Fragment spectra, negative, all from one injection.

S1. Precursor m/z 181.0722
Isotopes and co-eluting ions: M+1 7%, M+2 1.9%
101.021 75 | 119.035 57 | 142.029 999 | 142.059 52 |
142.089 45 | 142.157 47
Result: Tentative composition C6H13O6-. This scan alone may not settle the call. Much of the strong signal is not assigned to this ion. Retention 0.2 min. CE 20.

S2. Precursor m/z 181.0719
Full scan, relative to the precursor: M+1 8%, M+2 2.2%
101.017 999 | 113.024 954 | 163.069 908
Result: Tentative composition C6H13O6-. Much of the strong signal is not assigned to this ion. Retention 0.2 min. CE 20.

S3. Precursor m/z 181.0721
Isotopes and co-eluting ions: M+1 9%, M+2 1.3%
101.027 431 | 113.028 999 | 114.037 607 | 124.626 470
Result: Tentative composition C6H13O6-. Much of the strong signal is not assigned to this ion. Retention 0.3 min. CE 20.

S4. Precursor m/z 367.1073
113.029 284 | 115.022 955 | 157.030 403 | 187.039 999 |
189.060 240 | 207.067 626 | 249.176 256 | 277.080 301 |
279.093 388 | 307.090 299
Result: Mass differences fit C2H4O2 to 307.090. Formula candidates: C15H19N4O5S- (score 0.18, explains 95%). Retention 0.3 min. CE 20.

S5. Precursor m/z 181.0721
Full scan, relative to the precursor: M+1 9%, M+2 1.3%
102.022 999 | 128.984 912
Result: Tentative composition C6H13O6-. This scan alone may not settle the call. Much of the strong signal is not assigned to this ion. Retention 0.3 min. CE 20.

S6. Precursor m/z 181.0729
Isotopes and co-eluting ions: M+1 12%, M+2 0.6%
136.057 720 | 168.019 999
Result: Tentative composition C6H13O6-. This scan alone may not settle the call. Much of the strong signal is not assigned to this ion. Retention 0.3 min. CE 20.

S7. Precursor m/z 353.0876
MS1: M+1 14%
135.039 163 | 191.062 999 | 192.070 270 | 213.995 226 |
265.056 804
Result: Formula candidates: C17H16ClF2N2O2- (score 0.11, explains 100%). Retention 0.3 min. CE 20.

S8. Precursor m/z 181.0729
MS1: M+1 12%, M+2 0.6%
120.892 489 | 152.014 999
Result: Tentative composition C6H13O6-. This scan alone may not settle the call. Much of the strong signal is not assigned to this ion. Retention 0.3 min. CE 20.

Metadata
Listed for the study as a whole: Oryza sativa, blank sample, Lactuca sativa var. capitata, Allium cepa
Mass spectrometer: Waters Xevo G2 Q-Tof
Sample: tissue: fruit storage parenchyma(fruit flesh); organism: Pyrus communis
Title: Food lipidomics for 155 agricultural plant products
